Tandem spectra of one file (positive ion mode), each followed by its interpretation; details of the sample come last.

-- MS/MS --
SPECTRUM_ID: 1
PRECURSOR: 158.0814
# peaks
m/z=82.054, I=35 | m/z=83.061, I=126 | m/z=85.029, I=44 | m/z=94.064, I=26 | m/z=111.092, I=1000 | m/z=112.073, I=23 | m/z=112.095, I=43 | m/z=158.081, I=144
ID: Ion formula probably C7H12NO3+. This spectrum alone may not be enough to confirm it. Some main peaks are unassigned, so the spectrum may be mixed. Retention 0.3 min.

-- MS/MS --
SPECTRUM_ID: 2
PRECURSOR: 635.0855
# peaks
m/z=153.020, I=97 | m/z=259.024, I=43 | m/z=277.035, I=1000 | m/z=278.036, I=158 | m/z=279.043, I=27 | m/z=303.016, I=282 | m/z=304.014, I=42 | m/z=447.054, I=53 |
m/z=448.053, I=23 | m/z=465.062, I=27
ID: Likely formula C27H22O18 ([M+H]+, ion C27H23O18+). Class: Tannins. Retention 2.6 min.
Assigned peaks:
  259.024 C13H7O6+
  277.035 C13H9O7+
Ranked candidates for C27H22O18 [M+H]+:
  0.30 Corilagin, O=C(OC1OC2COC(=O)c3cc(O)c(O)c(O)c3-c3c(cc(O)c(O)c3O)C(=O)OC(C2O)C1O)c1cc(O)c(O)c(O)c1
  0.09 Strictinin, O=C(OC1OC2COC(=O)c3cc(O)c(O)c(O)c3-c3c(cc(O)c(O)c3O)C(=O)OC2C(O)C1O)c1cc(O)c(O)c(O)c1
  0.03 O=C(OC(C(=O)CO)C1OC(=O)c2cc(O)c(O)c(O)c2-c2c(cc(O)c(O)c2O)C(=O)OCC1O)c1cc(O)c(O)c(O)c1
  0.58 something else

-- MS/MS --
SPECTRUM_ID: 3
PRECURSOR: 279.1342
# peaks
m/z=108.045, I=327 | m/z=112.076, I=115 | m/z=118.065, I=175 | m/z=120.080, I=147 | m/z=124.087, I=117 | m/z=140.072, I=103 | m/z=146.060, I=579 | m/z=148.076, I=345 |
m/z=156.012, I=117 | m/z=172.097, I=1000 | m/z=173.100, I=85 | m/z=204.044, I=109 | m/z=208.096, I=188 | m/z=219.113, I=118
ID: Ion formula probably C14H19N2O4+. This ion alone may not settle the call. Retention 2.9 min.
Assigned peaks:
  108.045 C6H6NO+
  112.076 C6H10NO+
  118.065 C8H8N+
  120.080 C8H10N+
  140.072 C7H10NO2+
  146.060 C9H8NO+
  148.076 C9H10NO+
  172.097 C8H14NO3+
  219.113 C12H15N2O2+ (C2H4O2 lost)

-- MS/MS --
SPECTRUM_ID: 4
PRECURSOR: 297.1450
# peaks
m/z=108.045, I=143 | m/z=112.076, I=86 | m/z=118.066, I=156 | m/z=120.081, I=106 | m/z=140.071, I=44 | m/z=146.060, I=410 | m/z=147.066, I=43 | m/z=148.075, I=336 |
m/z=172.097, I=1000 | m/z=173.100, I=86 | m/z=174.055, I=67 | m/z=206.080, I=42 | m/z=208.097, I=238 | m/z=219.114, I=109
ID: Likely formula C14H20N2O5 ([M+H]+, ion C14H21N2O5+). Retention 3.0 min.
Assigned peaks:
  108.045 C6H6NO+
  112.076 C6H10NO+
  118.066 C8H8N+
  120.081 C8H10N+
  140.071 C7H10NO2+
  146.060 C9H8NO+
  148.075 C9H10NO+
  172.097 C8H14NO3+
  208.097 C11H14NO3+ (C3H7NO2 lost)
  219.114 C12H15N2O2+ (C2H6O3 lost)

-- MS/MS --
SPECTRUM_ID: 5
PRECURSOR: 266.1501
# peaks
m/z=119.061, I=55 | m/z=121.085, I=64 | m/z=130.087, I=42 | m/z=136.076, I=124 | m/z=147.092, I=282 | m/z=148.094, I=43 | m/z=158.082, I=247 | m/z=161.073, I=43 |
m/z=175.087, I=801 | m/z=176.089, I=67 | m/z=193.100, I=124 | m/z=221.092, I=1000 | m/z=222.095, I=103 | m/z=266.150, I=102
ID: Precursor loses C2H7N to 221.092, C3H9NO2 to 175.087. Candidate ion formulas, none certain: C13H20N3O3+, score 0.95. The first would be C13H19N3O3 as [M+H]+. Under C13H20N3O3+: fragment formulas: 221.092 C11H13N2O3+, 175.087 C10H11N2O+, 158.082 C7H12NO3+, 147.092 C9H11N2+, 136.076 C8H10NO+, 130.087 C6H12NO2+, 119.061 C7H7N2+. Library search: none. Retention 0.6 min.

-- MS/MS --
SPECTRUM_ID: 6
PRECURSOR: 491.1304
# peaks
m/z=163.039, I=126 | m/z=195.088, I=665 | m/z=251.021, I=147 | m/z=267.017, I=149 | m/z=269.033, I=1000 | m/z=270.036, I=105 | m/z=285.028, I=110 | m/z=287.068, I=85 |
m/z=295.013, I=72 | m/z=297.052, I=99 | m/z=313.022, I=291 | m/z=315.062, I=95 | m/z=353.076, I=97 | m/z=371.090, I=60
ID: Candidate ion formulas, none certain: C23H27N2O6S2+, score 0.10. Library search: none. Retention 2.2 min.

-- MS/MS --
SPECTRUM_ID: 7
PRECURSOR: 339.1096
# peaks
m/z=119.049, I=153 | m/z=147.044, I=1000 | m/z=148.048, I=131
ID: [M+H]+ of C16H18O8; best candidate, uncertain: O=C(C=Cc1ccc(O)cc1)OC1CC(O)(C(=O)O)CC(O)C1O. Retention 2.8 min.
Assigned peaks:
  119.049 C8H7O+
  147.044 C9H7O2+
Ranked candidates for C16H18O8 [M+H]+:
  0.51 O=C(C=Cc1ccc(O)cc1)OC1CC(O)(C(=O)O)CC(O)C1O
  0.12 4-P-Coumaroylquinic acid, O=C(C=Cc1ccc(O)cc1)OC1C(O)CC(O)(C(=O)O)CC1O
  0.37 something else

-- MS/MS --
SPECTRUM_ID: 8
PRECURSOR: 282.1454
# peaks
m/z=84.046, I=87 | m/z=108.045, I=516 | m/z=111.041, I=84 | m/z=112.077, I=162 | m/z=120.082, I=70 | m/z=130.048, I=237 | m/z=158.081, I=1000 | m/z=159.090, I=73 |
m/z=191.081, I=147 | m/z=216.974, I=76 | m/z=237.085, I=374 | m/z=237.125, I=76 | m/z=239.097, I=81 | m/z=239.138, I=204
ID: Ion formula probably C13H20N3O4+. Class: Carboxylic acids and derivatives. Retention 0.5 min.
Assigned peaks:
  108.045 C6H6NO+
  158.081 C7H12NO3+

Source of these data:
Source given for the study: food metagenome
MS platform: maXis
Study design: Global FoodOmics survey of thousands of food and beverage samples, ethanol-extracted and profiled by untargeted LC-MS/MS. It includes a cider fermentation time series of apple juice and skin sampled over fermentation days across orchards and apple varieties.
Material: food
Extract: ethanol-water
Method: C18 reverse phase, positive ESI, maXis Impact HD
Project: GFOP - Food - Plate1-26;28
